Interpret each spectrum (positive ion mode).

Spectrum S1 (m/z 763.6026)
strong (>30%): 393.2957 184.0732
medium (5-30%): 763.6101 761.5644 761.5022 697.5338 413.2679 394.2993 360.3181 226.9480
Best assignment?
Tentative composition C41H84N2O8P+. Retention 797 s.

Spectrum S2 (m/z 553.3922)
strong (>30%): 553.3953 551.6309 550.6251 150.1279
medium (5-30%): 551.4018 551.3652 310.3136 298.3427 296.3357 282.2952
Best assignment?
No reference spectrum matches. No formula scored well. Small ions: 150.1279 C10H16N+. Retention 849 s.

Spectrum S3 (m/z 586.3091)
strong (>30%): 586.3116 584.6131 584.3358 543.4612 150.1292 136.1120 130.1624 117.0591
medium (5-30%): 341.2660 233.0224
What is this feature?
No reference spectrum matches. No formula scored well. Small ions: 150.1292 C10H16N+. Retention 804 s.

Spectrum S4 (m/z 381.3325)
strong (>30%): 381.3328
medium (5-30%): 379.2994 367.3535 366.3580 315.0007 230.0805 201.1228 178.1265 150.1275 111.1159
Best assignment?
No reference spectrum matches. No formula scored well. Small ions: 111.1159 C8H15+. Retention 813 s.

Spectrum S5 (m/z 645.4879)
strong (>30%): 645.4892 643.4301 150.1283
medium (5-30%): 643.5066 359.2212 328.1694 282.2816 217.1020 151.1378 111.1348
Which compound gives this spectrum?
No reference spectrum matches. No formula scored well. Small ions: 150.1283 C10H16N+. Retention 805 s.

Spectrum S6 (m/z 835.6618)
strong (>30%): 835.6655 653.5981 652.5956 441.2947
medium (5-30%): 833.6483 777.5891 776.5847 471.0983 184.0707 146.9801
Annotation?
Tentative composition C47H93N2NaO6P+. Another ion of the same compound would help confirm this. Retention 820 s.

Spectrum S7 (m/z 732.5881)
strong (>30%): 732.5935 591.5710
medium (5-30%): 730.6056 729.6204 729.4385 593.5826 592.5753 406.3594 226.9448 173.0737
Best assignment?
Tentative composition C41H83NO7P+. A better scan would help confirm this. Retention 812 s.

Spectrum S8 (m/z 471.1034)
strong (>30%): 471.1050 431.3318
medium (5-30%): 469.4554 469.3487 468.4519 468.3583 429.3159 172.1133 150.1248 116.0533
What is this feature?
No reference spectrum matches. No formula scored well. Retention 838 s.

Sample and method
Source given for the study: mixed oral bacterial isolates
MS platform: maXis
Preparation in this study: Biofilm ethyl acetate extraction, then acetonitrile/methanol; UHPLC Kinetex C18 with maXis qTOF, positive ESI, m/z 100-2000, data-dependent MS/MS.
Material: biofilm extract
Title: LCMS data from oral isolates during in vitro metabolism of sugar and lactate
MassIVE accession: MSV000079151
